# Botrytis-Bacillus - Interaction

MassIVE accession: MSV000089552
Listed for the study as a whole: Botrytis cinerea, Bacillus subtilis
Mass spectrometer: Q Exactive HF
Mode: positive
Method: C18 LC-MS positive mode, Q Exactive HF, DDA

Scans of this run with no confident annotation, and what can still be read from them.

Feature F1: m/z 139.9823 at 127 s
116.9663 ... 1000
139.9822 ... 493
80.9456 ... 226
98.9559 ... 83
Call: Likely inorganic or metal-containing ion.

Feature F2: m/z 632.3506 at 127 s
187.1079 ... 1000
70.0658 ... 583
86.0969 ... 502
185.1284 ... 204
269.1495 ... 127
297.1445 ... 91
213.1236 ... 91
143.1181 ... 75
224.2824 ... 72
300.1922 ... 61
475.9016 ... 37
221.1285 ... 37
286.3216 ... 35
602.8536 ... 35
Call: Ion formula probably C28H50N5O11+.
Structure candidates for C28H49N5O11 [M+H]+, most likely first: CC(C)CC(NC(=O)C(NC1(C)OC(CO)C(O)C1O)C(C)C)C(=O)NC(CO)C(=O)N1CCCC1C(=O)NC(C)C(=O)O, p=0.19; none of these, p=0.81
Annotated peaks: 70.0658 C4H8N+; 86.0969 C5H12N+; 143.1181 C7H15N2O+; 185.1284 C9H17N2O2+; 187.1079 C8H15N2O3+; 213.1236 C10H17N2O3+; 269.1495 C13H21N2O4+; 297.1445 C14H21N2O5+; 300.1922 C14H26N3O4+

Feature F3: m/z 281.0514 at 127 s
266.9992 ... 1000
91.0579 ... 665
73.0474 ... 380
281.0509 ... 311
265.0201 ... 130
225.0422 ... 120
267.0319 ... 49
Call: Likely siloxane background ion.

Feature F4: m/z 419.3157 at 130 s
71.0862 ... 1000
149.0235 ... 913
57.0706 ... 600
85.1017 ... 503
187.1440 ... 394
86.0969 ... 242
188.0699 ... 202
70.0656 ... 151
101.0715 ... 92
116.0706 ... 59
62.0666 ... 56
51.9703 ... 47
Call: Fragments with one fitting formula: 116.0706 C5H10NO2+, 101.0715 C4H9N2O+, 86.0969 C5H12N+, 85.1017 C6H13+, 71.0862 C5H11+, 70.0656 C4H8N+. Often a marker: 86.0969 (leucine or isoleucine immonium), 70.0656 (proline immonium); isomers are possible.

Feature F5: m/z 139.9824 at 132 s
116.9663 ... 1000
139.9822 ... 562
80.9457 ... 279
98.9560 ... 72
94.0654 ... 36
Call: Likely inorganic or metal-containing ion.

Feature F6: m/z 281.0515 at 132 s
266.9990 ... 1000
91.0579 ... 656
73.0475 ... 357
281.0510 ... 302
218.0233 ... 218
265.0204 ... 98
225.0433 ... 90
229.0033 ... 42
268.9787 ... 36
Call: Likely siloxane background ion.

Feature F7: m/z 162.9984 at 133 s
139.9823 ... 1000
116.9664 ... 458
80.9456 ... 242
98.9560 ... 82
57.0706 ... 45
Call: Likely inorganic or metal-containing ion.

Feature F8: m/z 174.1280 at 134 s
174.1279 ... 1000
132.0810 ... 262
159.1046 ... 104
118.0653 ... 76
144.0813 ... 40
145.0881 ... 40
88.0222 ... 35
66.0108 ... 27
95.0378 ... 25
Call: Likely 2,2,4-Trimethyl-1,2-dihydroquinoline, CC1=CC(C)(C)Nc2ccccc21 (C12H15N, [M+H]+). Likely class: Quinolines and derivatives.
Structure candidates for C12H15N [M+H]+, most likely first: 2,2,4-Trimethyl-1,2-dihydroquinoline, CC1=CC(C)(C)Nc2ccccc21, p=0.84; none of these, p=0.16
Annotated peaks: 118.0653 C8H8N+; 132.0810 C9H10N+; 144.0813 C10H10N+; 145.0881 C10H11N+•; 159.1046 C11H13N+•; 174.1279 C12H16N+ precursor

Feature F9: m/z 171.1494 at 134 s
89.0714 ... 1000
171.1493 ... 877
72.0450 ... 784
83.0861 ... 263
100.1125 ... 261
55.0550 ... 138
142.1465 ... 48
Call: Ion C9H19N2O+, likely [M+H]+ of C9H18N2O; structure open.
Structure candidates for C9H18N2O [M+H]+, most likely first: 3-Cyclohexyl-1,1-dimethylurea, CN(C)C(=O)NC1CCCCC1, p=0.28; none of these, p=0.72
Annotated peaks: 55.0550 C4H7+; 72.0450 C3H6NO+; 83.0861 C6H11+; 89.0714 C3H9N2O+; 100.1125 C6H14N+; 171.1493 C9H19N2O+ precursor

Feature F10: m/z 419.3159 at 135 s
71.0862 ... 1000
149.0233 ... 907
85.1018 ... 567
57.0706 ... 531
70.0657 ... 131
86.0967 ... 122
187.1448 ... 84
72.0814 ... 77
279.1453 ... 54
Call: Fragments with one fitting formula: 149.0233 C8H5O3+, 86.0967 C5H12N+, 85.1018 C6H13+, 72.0814 C4H10N+, 71.0862 C5H11+, 70.0657 C4H8N+. Often a marker: 149.0233 (phthalate); isomers are possible.

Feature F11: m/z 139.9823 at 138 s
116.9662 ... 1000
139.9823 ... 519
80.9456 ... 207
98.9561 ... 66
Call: Likely inorganic or metal-containing ion.

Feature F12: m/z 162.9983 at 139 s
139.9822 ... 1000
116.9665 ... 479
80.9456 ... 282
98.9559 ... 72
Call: Likely inorganic or metal-containing ion.

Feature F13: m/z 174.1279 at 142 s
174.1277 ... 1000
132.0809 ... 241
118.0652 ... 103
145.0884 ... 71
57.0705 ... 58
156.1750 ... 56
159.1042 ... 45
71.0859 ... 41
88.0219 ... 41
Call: [M+H]+ of C12H15N; best candidate, uncertain: 2,2,4-Trimethyl-1,2-dihydroquinoline, CC1=CC(C)(C)Nc2ccccc21. Likely class: Quinolines and derivatives.
Structure candidates for C12H15N [M+H]+, most likely first: 2,2,4-Trimethyl-1,2-dihydroquinoline, CC1=CC(C)(C)Nc2ccccc21, p=0.64; none of these, p=0.36
Annotated peaks: 57.0705 C4H9+; 71.0859 C5H11+; 118.0652 C8H8N+; 132.0809 C9H10N+; 145.0884 C10H11N+•; 159.1042 C11H13N+•; 174.1277 C12H16N+ precursor

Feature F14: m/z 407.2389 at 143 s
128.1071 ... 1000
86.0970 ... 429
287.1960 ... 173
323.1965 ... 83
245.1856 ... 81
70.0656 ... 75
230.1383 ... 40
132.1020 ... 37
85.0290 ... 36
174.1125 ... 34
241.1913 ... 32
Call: Fragments with one fitting formula: 128.1071 C7H14NO+, 86.0970 C5H12N+, 70.0656 C4H8N+. Often a marker: 86.0970 (leucine or isoleucine immonium); isomers are possible. Ranked ion formulas (unconfirmed): C18H35N2O8+ (59% of fragment height).

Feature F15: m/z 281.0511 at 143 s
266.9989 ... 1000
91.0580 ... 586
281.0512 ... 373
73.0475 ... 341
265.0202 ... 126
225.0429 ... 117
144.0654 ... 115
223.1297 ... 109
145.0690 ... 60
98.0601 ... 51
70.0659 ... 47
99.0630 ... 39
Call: Likely siloxane background ion.

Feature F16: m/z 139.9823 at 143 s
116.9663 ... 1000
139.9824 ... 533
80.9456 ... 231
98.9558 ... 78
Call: Likely inorganic or metal-containing ion.

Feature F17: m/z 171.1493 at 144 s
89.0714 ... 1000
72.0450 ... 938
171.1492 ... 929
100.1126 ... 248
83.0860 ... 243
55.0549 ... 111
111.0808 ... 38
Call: Ion C9H19N2O+, likely [M+H]+ of C9H18N2O; structure open.
Structure candidates for C9H18N2O [M+H]+, most likely first: 3-Cyclohexyl-1,1-dimethylurea, CN(C)C(=O)NC1CCCCC1, p=0.28; none of these, p=0.72
Annotated peaks: 55.0549 C4H7+; 72.0450 C3H6NO+; 83.0860 C6H11+; 89.0714 C3H9N2O+; 100.1126 C6H14N+; 171.1492 C9H19N2O+ precursor

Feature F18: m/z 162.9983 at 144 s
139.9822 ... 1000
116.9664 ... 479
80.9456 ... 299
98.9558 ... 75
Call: Likely inorganic or metal-containing ion.

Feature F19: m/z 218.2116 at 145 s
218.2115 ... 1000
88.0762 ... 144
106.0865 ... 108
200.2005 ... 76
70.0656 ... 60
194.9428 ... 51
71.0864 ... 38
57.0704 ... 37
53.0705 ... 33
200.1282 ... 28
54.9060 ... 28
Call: [M+H]+ of C12H27NO2; best candidate, uncertain: 2-[2-hydroxyethyl(octyl)amino]ethanol, CCCCCCCCN(CCO)CCO. Likely class: Organonitrogen compounds.
Structure candidates, most likely first: 2-[2-hydroxyethyl(octyl)amino]ethanol, CCCCCCCCN(CCO)CCO as [M+H]+, p=0.56; Dodecanoic acid, CCCCCCCCCCCC(=O)O as [M+NH4]+, p=0.07; none of these, p=0.37
Annotated peaks: 57.0704 C4H9+; 70.0656 C4H8N+; 71.0864 C5H11+; 88.0762 C4H10NO+; 106.0865 C4H12NO2+; 218.2115 C12H28NO2+ precursor

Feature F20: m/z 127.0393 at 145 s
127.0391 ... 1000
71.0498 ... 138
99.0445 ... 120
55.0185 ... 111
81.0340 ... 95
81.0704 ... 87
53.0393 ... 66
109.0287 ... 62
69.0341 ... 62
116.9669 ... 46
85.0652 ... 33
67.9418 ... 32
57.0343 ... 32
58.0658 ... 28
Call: Precursor loses H2O to 109.0287, CO to 99.0445, CH2O2 to 81.0340, C2H2O3 to 53.0393. Fragments with one fitting formula: 109.0287 C6H5O2+, 99.0445 C5H7O2+, 81.0340 C5H5O+, 71.0498 C4H7O+, 69.0341 C4H5O+.

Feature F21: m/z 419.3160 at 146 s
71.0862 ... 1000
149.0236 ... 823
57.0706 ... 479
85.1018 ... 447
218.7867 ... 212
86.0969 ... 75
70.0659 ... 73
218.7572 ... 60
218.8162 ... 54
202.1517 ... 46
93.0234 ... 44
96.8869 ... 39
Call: Ion C26H43O4+, likely [M+H]+ of C26H42O4; structure open. Likely class: Benzene and substituted derivatives.
Structure candidates for C26H42O4 [M+H]+, most likely first: Diisononyl phthalate, CC(C)CCCCCCOC(=O)c1ccccc1C(=O)OCCCCCCC(C)C, p=0.30; Bis(3,5,5-trimethylhexyl) phthalate, CC(CCOC(=O)c1ccccc1C(=O)OCCC(C)CC(C)(C)C)CC(C)(C)C, p=0.05; bis(2,4-dimethylheptyl) benzene-1,2-dicarboxylate, CCCC(C)CC(C)COC(=O)c1ccccc1C(=O)OCC(C)CC(C)CCC, p=0.03; none of these, p=0.62
Annotated peaks: 57.0706 C4H9+; 71.0862 C5H11+; 85.1018 C6H13+; 149.0236 C8H5O3+

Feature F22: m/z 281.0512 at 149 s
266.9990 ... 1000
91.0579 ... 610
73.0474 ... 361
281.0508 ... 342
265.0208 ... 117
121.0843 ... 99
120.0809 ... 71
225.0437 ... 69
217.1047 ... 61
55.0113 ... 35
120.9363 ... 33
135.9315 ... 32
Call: Likely siloxane background ion.

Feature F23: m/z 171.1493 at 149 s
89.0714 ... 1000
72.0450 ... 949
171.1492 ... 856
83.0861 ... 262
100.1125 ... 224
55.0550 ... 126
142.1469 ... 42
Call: Ion C9H19N2O+, likely [M+H]+ of C9H18N2O; structure open.
Structure candidates for C9H18N2O [M+H]+, most likely first: 3-Cyclohexyl-1,1-dimethylurea, CN(C)C(=O)NC1CCCCC1, p=0.28; none of these, p=0.72
Annotated peaks: 55.0550 C4H7+; 72.0450 C3H6NO+; 83.0861 C6H11+; 89.0714 C3H9N2O+; 100.1125 C6H14N+; 171.1492 C9H19N2O+ precursor

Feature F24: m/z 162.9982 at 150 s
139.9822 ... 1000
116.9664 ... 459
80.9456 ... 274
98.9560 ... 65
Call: Likely inorganic or metal-containing ion.

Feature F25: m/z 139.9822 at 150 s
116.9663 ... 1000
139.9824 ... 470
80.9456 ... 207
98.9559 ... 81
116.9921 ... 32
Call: Likely inorganic or metal-containing ion.

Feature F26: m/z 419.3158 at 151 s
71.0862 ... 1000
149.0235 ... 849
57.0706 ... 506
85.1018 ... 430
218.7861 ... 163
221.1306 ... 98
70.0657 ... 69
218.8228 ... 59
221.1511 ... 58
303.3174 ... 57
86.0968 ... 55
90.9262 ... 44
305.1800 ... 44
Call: Ion C26H43O4+, likely [M+H]+ of C26H42O4; structure open. Likely class: Benzene and substituted derivatives.
Structure candidates for C26H42O4 [M+H]+, most likely first: Diisononyl phthalate, CC(C)CCCCCCOC(=O)c1ccccc1C(=O)OCCCCCCC(C)C, p=0.30; Bis(3,5,5-trimethylhexyl) phthalate, CC(CCOC(=O)c1ccccc1C(=O)OCCC(C)CC(C)(C)C)CC(C)(C)C, p=0.05; bis(2,4-dimethylheptyl) benzene-1,2-dicarboxylate, CCCC(C)CC(C)COC(=O)c1ccccc1C(=O)OCC(C)CC(C)CCC, p=0.03; none of these, p=0.62
Annotated peaks: 57.0706 C4H9+; 71.0862 C5H11+; 85.1018 C6H13+; 149.0235 C8H5O3+

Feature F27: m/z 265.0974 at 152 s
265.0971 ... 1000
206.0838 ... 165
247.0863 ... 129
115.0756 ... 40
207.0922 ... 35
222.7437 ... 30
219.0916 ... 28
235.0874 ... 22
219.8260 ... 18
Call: Likely Perlolyrine, OCc1ccc(-c2nccc3c2[nH]c2ccccc23)o1 (C16H12N2O2, [M+H]+).
Structure candidates for C16H12N2O2 [M+H]+, most likely first: Perlolyrine, OCc1ccc(-c2nccc3c2[nH]c2ccccc23)o1, p=0.71; none of these, p=0.29
Annotated peaks: 206.0838 C14H10N2+•; 207.0922 C14H11N2+; 219.0916 C15H11N2+; 235.0874 C15H11N2O+; 247.0863 C16H11N2O+; 265.0971 C16H13N2O2+ precursor

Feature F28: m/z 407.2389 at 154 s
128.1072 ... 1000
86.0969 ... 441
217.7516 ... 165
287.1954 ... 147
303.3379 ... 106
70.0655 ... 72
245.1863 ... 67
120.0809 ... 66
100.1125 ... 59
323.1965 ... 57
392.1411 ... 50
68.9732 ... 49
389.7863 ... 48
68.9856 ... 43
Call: Ranked ion formulas (unconfirmed): C18H35N2O8+ (60% of fragment height). If C18H35N2O8+: peaks explained: 323.1965 C17H27N2O4+, 245.1863 C12H25N2O3+, 128.1072 C7H14NO+, 120.0809 C8H10N+, 100.1125 C6H14N+, 86.0969 C5H12N+, 70.0655 C4H8N+.

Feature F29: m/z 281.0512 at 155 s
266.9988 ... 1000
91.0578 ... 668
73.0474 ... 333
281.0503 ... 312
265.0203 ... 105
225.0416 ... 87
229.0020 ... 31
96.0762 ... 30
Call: Likely siloxane background ion.
